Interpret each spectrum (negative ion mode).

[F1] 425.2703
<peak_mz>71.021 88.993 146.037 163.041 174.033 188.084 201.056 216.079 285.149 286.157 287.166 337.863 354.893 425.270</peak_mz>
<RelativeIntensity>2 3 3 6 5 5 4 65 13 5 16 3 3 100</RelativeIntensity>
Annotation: Best ion formula, uncertain: C27H37O4-. Energy setting: 27.5.
Peak assignments: 425.270 = C27H37O4- (precursor); 287.166 = C18H23O3-; 285.149 = C18H21O3-; 216.079 = C13H12O3-•; 201.056 = C12H9O3-; 163.041 = C9H7O3-

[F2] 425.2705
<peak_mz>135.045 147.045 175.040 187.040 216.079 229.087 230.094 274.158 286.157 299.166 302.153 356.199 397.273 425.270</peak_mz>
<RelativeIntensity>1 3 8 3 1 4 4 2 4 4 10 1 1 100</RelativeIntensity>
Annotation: Best ion formula, uncertain: C27H37O4-. Energy setting: 27.5.
Peak assignments: 425.270 = C27H37O4- (precursor); 397.273 = C26H37O3- (loss of CO); 356.199 = C22H28O4-•; 302.153 = C18H22O4-•; 299.166 = C19H23O3-; 286.157 = C18H22O3-•; 274.158 = C17H22O3-•; 230.094 = C14H14O3-•; 229.087 = C14H13O3-; 216.079 = C13H12O3-•; 187.040 = C11H7O3-; 175.040 = C10H7O3-; 147.045 = C9H7O2-; 135.045 = C8H7O2-

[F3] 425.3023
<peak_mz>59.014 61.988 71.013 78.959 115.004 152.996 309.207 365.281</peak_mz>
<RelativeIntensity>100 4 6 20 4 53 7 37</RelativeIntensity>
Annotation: Mass differences fit C2H4O2 to 365.281. Low-mass fragments fit 71.013 C3H3O2-, 59.014 C2H3O2-. Formula: undetermined. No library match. Energy setting: 27.5.

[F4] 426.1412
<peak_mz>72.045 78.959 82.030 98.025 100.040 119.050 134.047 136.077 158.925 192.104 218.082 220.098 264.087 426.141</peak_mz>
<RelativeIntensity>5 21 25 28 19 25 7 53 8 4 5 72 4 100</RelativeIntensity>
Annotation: Low-mass fragments fit 136.077 C8H10NO-, 134.047 C5H4N5-, 100.040 C4H6NO2-, 98.025 C4H4NO2-, 82.030 C4H4NO-, 72.045 C3H6NO-. Formula: undetermined. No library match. Energy setting: 27.5.

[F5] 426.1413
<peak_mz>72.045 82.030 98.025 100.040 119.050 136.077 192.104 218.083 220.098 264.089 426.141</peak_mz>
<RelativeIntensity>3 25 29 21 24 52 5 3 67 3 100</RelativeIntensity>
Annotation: Ranked ion formulas (unconfirmed): C19H24NO10- (score 0.79, explains 86%). If right, neutral C19H25NO10, [M-H]-. If C19H24NO10-: fragments: 264.089 C13H14NO5-, 220.098 C12H14NO3-, 218.083 C12H12NO3-, 192.104 C11H14NO2-, 136.077 C8H10NO-, 119.050 C8H7O-, 100.040 C4H6NO2-, 98.025 C4H4NO2-, 82.030 C4H4NO-, 72.045 C3H6NO-. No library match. Energy setting: 27.5.

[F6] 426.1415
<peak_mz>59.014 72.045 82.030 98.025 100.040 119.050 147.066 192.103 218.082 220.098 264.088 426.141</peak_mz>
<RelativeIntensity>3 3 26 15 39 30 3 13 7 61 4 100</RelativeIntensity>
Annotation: Ranked ion formulas (unconfirmed): C19H24NO10- (score 0.74, explains 97%); C20H28NO5S2- (score 0.15, explains 98%). If right, neutral C19H25NO10, [M-H]-. If C19H24NO10-: peaks explained: 264.088 C13H14NO5-, 220.098 C12H14NO3-, 218.082 C12H12NO3-, 192.103 C11H14NO2-, 147.066 C6H11O4-, 119.050 C8H7O-, 100.040 C4H6NO2-, 98.025 C4H4NO2-, 82.030 C4H4NO-, 72.045 C3H6NO-, 59.014 C2H3O2-. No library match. Energy setting: 27.5.

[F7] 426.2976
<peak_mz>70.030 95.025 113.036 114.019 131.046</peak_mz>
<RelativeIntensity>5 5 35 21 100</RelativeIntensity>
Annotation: Low-mass fragments fit 114.019 C4H4NO3-, 113.036 C4H5N2O2-, 95.025 C4H3N2O-. Formula: undetermined. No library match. Energy setting: 27.5.

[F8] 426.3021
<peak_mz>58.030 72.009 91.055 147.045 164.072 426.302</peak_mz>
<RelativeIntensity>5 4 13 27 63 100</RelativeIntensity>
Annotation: A weak lead: FA 18:2 amide of phenylalanine, C27H41NO3, [M-H]-. Energy setting: 27.5.
Peak assignments: 426.302 = C27H40NO3- (precursor); 164.072 = C9H10NO2-; 147.045 = C9H7O2-; 91.055 = C7H7-; 72.009 = C2H2NO2-; 58.030 = C2H4NO-

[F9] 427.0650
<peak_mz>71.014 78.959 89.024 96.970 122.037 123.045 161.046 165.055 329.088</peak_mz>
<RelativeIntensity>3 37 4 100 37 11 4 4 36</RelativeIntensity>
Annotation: Mass differences fit H3PO4 to 329.088. Ranked ion formulas (unconfirmed): C14H20O13P- (score 0.85, explains 98%). If right, neutral C14H21O13P, [M-H]-. If C14H20O13P-: fragment formulas: 329.088 C14H17O9-, 161.046 C6H9O5-, 123.045 C7H7O2-, 96.970 H2O4P-, 78.959 O3P-. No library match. Energy setting: 27.5.

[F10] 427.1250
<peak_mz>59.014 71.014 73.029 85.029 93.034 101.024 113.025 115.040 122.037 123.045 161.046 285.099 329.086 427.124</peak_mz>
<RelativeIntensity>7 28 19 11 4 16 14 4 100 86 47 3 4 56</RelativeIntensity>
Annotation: C19H23O11-; most likely C19H24O11 as [M-H]-. No structure assigned. Energy setting: 27.5.
Peak assignments: 427.124 = C19H23O11- (precursor); 161.046 = C6H9O5-; 123.045 = C7H7O2-; 122.037 = C7H6O2-•; 115.040 = C5H7O3-; 113.025 = C5H5O3-; 101.024 = C4H5O3-; 85.029 = C4H5O2-; 73.029 = C3H5O2-; 71.014 = C3H3O2-; 59.014 = C2H3O2-

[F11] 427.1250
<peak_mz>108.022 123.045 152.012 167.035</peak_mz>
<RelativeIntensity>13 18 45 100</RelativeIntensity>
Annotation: Best ion formula, uncertain: C19H23O11-. Energy setting: 27.5.
Peak assignments: 167.035 = C8H7O4-; 152.012 = C7H4O4-•; 123.045 = C7H7O2-; 108.022 = C6H4O2-•

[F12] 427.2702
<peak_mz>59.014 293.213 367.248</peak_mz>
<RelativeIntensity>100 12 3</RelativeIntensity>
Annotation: C23H39O7-; most likely C23H40O7 as [M-H]-. No structure assigned. Energy setting: 27.5.
Peak assignments: 293.213 = C18H29O3-; 59.014 = C2H3O2-

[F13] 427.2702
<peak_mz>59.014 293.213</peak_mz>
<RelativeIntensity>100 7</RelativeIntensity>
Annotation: C23H39O7-; most likely C23H40O7 as [M-H]-. No structure assigned. Energy setting: 27.5.
Peak assignments: 293.213 = C18H29O3-; 59.014 = C2H3O2-

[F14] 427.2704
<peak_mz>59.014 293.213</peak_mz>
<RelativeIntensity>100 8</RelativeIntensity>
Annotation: C23H39O7-; most likely C23H40O7 as [M-H]-. No structure assigned. Energy setting: 27.5.
Peak assignments: 293.213 = C18H29O3-; 59.014 = C2H3O2-

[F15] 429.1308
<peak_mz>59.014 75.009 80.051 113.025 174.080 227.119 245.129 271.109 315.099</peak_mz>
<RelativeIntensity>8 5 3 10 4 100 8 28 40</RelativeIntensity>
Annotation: Ranked ion formulas (unconfirmed): C21H21N2O8- (score 0.62, explains 100%); C22H25N2O3S2- (score 0.15, explains 100%). If right, neutral C21H22N2O8, [M-H]-. If C21H21N2O8-: assigned ions: 315.099 C16H15N2O5-, 271.109 C15H15N2O3-, 245.129 C14H17N2O2-, 227.119 C14H15N2O-, 113.025 C5H5O3-, 75.009 C2H3O3-, 59.014 C2H3O2-. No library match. Energy setting: 27.5.

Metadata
Study organism: Coptis chinensis
Acquired on: Q Exactive
Data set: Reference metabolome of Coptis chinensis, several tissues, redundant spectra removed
